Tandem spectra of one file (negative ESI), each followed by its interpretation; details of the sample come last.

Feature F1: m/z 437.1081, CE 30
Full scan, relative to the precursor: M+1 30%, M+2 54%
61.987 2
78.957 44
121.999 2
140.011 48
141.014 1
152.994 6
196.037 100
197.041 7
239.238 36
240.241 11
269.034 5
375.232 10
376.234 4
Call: Tentative formulas, best first: C20H22ClN2O7- 0.14. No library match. tR 754 s.

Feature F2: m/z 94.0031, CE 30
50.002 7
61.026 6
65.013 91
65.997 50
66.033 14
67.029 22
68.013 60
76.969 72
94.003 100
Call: No formula scored well. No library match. tR 754 s.

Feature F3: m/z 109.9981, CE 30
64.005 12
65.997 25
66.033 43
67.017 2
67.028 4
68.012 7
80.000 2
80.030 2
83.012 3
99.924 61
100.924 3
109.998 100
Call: No formula scored well. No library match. The spectrum may be mixed. tR 755 s.

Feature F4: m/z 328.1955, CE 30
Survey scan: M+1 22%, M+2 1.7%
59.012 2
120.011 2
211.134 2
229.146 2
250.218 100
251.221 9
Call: Tentative formulas, best first: C17H30NO3S- 0.46. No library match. tR 755 s.

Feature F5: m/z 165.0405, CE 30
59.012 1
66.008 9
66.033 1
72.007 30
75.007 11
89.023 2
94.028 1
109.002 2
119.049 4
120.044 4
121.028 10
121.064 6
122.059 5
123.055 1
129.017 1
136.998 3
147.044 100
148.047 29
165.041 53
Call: Ion formula C5H9O6-; adduct and structure open. Much of the strong signal is not assigned to this ion. The spectrum may be mixed. tR 756 s.

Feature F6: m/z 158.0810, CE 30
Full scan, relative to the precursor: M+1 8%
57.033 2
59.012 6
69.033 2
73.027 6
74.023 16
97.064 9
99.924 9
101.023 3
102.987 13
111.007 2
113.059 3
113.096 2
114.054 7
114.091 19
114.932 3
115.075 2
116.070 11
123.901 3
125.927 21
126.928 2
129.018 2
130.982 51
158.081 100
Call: Ion formula probably C7H12NO3-. tR 757 s.

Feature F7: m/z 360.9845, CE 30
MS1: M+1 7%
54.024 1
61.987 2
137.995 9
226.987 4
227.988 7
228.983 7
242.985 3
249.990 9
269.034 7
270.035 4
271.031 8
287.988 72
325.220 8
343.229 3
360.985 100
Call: Tentative formulas, best first: C7H11N2O11P2- 0.10. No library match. tR 757 s.

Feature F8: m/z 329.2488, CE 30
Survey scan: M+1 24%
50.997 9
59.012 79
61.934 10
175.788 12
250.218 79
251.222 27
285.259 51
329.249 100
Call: Ion formula C22H33O2-; adduct and structure open. This scan alone may not settle the call. tR 758 s.

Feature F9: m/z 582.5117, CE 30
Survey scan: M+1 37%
61.987 26
163.845 15
237.222 62 C16H29O-
263.237 17 C18H31O-
280.266 100
297.280 54 C19H37O2-
468.775 16
506.498 20
536.504 60 C34H66NO3- loss of CH2O2
Call: Ion formula C35H68NO5-; adduct and structure open. Class: Sphingolipids. tR 760 s.

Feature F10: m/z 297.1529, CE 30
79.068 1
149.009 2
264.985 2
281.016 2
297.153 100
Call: Ion formula C16H25O3S-; adduct and structure open. This scan alone may not settle the call. The spectrum may be mixed. tR 760 s.

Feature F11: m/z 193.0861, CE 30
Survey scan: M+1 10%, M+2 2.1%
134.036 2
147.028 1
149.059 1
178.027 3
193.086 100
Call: C11H13O3-; most likely C11H14O3 as [M-H]-. No structure assigned. tR 762 s.

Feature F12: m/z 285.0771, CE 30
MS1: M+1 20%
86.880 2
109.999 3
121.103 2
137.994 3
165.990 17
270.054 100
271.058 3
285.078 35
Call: Reads as iron adduct ion (FeC13H20NONa-). tR 762 s.

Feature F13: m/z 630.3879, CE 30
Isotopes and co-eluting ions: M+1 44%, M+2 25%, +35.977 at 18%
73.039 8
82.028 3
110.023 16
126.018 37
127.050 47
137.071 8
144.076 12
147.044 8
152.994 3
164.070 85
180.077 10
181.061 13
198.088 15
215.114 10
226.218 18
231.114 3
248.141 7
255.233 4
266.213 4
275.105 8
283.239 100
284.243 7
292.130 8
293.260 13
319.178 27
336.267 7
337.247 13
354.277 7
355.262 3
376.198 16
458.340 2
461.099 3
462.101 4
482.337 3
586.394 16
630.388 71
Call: Mass differences fit CO2 to 586.394. Small ions: 73.039 C2H5N2O-. Tentative formulas, best first: C36H57NO6P- 0.23. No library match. tR 764 s.

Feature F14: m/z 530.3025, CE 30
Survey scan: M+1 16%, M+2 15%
61.986 4
224.069 11
242.079 2
255.233 100 C16H31O2-
256.236 11
379.444 1
480.309 11
Call: Probably LPC 16:0, C24H50NO7P, as [M+Cl]-. tR 764 s.

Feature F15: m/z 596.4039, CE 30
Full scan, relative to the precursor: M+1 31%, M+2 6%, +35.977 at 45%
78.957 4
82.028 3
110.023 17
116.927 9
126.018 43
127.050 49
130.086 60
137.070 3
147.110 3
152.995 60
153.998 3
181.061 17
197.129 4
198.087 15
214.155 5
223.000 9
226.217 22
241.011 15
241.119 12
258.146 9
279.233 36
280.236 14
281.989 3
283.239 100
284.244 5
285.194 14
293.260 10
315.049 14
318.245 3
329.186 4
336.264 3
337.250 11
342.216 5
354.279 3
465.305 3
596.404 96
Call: Tentative formulas, best first: C33H59NO6P- 0.63. If right, neutral C33H60NO6P, [M-H]-. Assuming C33H59NO6P-: main product ions: 342.216 C18H33NO3P-, 337.250 C17H38O4P-, 329.186 C17H30O4P-, 283.239 C21H31-, 279.233 C18H31O2-, 226.217 C14H28NO-, 198.087 C6H17NO4P-, 181.061 C6H14O4P-, 152.995 C3H6O5P-, 130.086 C6H12NO2-, 127.050 C3H12O3P-, 126.018 C5H4NO3-, 110.023 C5H4NO2-, 78.957 O3P-. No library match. tR 765 s.

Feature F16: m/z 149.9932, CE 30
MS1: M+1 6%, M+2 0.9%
71.012 1
89.023 1
97.987 5
101.023 1
106.003 81 C4N3O- loss of CO2
107.007 3
108.019 1
118.898 12
121.998 12 C4N3O2- loss of CO
134.022 1
136.015 2
149.993 100 C5N3O3- (precursor)
Call: C5N3O3-; most likely C5HN3O3 as [M-H]-. No structure assigned. tR 765 s.
Possible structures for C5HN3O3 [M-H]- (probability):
[1,3]oxazolo[5,4-d]pyrimidine-2,5-dione, O=C1N=CC2=NC(=O)OC2=N1 6%
[1,2]oxazolo[3,4-d]pyridazine-3,7-dione, O=C1N=NC=C2C(=O)ON=C12 5%
not listed 89%

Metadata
Species: Mus musculus
MS platform: Thermo Q Exactive Orbitrap
Material: kidney
Treatment: unilateral ischemia-reperfusion (UIR)
Time: day 21 after surgery
Strain: C57BL/6
Method: negative mode
Run details: fg-4592(10 mg/kg): 10
Dataset: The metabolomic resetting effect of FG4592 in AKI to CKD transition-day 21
